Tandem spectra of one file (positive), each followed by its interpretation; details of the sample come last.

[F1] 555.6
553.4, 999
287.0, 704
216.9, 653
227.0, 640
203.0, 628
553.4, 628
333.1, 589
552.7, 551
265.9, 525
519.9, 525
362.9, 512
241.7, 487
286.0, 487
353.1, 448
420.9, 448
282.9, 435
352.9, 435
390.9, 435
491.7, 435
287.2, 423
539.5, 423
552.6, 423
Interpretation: Likely inorganic or metal-containing ion. Elutes at 9.8 min.

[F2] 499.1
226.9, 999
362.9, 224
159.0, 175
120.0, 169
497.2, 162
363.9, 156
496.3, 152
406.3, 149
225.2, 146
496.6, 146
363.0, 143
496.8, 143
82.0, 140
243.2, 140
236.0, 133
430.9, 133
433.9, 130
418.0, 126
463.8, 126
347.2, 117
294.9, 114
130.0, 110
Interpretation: Likely inorganic or metal-containing ion. Elutes at 10.1 min.

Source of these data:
Source given for the study: Homo sapiens
Acquired on: maXis
Study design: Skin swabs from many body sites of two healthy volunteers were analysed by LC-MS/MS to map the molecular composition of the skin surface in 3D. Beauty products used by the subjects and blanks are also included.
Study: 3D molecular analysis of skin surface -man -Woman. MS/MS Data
